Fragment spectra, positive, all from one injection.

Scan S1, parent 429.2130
129.068, int 34
130.067, int 42
132.081, int 27
144.083, int 44
146.062, int 215 = C9H8NO+
159.092, int 194 = C10H11N2+
169.138, int 29
170.066, int 18
188.071, int 1000 = C11H10NO2+
189.075, int 105
197.129, int 166 = C10H17N2O2+
198.135, int 21
205.098, int 83 = C11H13N2O2+
206.099, int 18
What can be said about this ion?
Likely formula C22H28N4O5 ([M+H]+, ion C22H29N4O5+). Estimated probability 0.86. Retention 6.0 min.

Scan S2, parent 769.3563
211.143, int 38 = C9H20N2NaO2+
212.105, int 118
215.139, int 40 = C10H19N2O3+
229.155, int 351 = C11H21N2O3+
230.112, int 50 = C7H17N3NaO4+
244.127, int 47
245.121, int 46
398.167, int 38
440.249, int 62
534.218, int 85
626.298, int 43
672.298, int 96
673.303, int 46
769.353, int 1000 = C39H50N6NaO9+ precursor
Which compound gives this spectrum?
Best ion formula, uncertain: C39H50N6NaO9+. This ion alone may not settle the call. Estimated probability 0.68. Retention 6.0 min.

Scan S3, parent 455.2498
120.081, int 101 = C8H10N+
146.097, int 77 = C10H12N+
153.103, int 475 = C8H13N2O+
156.099, int 85
169.135, int 282 = C9H17N2O+
181.096, int 148
185.128, int 112 = C9H17N2O2+
195.115, int 81
197.093, int 91 = C9H13N2O3+
197.128, int 255 = C10H17N2O2+
213.123, int 237 = C10H17N2O3+
215.139, int 1000 = C10H19N2O3+
216.142, int 160
298.174, int 245
What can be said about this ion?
Best ion formula, uncertain: C21H35N4O7+. Estimated probability 0.66. Retention 6.1 min.

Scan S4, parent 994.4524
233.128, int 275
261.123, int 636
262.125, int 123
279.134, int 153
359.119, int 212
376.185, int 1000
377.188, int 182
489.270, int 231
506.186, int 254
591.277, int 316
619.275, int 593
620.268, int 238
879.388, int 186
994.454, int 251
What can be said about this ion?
Best ion formula, uncertain: C47H64N9O15+. Estimated probability 0.61. Retention 6.2 min.

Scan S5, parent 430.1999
116.073, int 98
120.082, int 97 = C8H10N+
136.073, int 95 = C3H10N3O3+
165.067, int 96 = C8H9N2O2+
170.064, int 137 = C8H12NOS+
171.062, int 120 = C3H11N2O6+
174.059, int 855 = C7H12NO2S+
175.066, int 191
202.051, int 116
223.110, int 109 = C8H19N2O3S+
229.155, int 1000 = C11H21N2O3+
239.114, int 100
257.088, int 114 = C11H15NO6+•
382.199, int 146 = C18H28N3O6+ loss of CH4S
Best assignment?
Best ion formula, uncertain: C19H32N3O6S+. This scan alone may not settle the call. Estimated probability 0.72. Retention 6.2 min.

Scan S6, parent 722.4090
147.077, int 81 = C5H11N2O3+
169.134, int 77 = C9H17N2O+
197.129, int 56 = C10H17N2O2+
211.181, int 79 = C12H23N2O+
227.103, int 56
229.156, int 176 = C11H21N2O3+
239.174, int 111 = C11H21N5O+•
244.128, int 1000
245.128, int 146
253.227, int 120
281.222, int 152
378.274, int 54
380.215, int 61
440.247, int 108
Best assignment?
Likely formula C34H55N7O10 ([M+H]+, ion C34H56N7O10+). Estimated probability 0.80. Retention 6.3 min.

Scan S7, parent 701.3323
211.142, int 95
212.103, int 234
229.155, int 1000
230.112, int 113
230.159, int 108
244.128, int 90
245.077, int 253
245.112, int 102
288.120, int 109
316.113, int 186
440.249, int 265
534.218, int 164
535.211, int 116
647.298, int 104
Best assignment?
Formula candidates: C40H44F3N4O4+ (100% of fragment height). Retention 6.3 min.

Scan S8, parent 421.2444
109.077, int 15
146.099, int 16
151.124, int 577 = C9H15N2+
152.127, int 42
167.118, int 10
169.132, int 13
179.118, int 227 = C10H15N2O+
180.122, int 31
207.113, int 1000 = C11H15N2O2+
208.117, int 177
209.115, int 19
215.139, int 375 = C10H19N2O3+
216.141, int 24
322.136, int 11
Best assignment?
Likely formula C21H32N4O5 ([M+H]+, ion C21H33N4O5+). Likely class: Carboxylic acids and derivatives. Estimated probability 0.84. Retention 6.4 min.

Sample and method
Organism or sample type: Cutibacterium acnes
Instrument: maXis
Treatment: monoculture
Medium: BHI liquid medium
Setting: anaerobic culture
Method: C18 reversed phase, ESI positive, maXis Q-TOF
Strain: KPA171202
Material: culture supernatant XAD16 extract
Data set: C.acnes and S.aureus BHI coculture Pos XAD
